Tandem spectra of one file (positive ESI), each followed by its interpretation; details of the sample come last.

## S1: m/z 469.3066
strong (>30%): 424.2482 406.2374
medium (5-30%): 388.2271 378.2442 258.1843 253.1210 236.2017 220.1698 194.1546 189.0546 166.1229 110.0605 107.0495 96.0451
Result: Best ion formula, uncertain: C28H41N2O4+. Confidence 0.77. It comes off at 372 s.
Peaks:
m/z 424.2482 C26H34NO4+ (loss of C2H7N)
m/z 406.2374 C26H32NO3+ (loss of C2H9NO)
m/z 388.2271 C26H30NO2+ (loss of C2H11NO2)
m/z 378.2442 C25H32NO2+ (loss of C3H9NO2)
m/z 236.2017 C15H26NO+
m/z 220.1698 C14H22NO+
m/z 194.1546 C12H20NO+
m/z 189.0546 C11H9O3+
m/z 166.1229 C10H16NO+
m/z 110.0605 C6H8NO+
m/z 107.0495 C7H7O+
m/z 96.0451 C5H6NO+

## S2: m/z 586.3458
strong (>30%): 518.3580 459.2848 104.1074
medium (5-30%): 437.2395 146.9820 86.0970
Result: Ranked ion formulas (unconfirmed): C30H49N3NaO7+ 0.09. It comes off at 373 s.

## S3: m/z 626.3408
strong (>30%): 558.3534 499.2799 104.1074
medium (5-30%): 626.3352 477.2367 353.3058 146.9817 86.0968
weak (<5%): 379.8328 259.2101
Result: Not annotated. It comes off at 377 s.

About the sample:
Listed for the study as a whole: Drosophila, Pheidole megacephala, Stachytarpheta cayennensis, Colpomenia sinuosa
MS platform: Q Exactive
Preparation in this study: C18 reverse phase LC-MS, Q Exactive, positive electrospray.
Sample metadata: method: C18 reverse phase, positive mode, Q Exactive; latitude and longitude as deposited: 21.64 N, 158.07 W; extract: methanol-water (4:1); material: insect
Dataset: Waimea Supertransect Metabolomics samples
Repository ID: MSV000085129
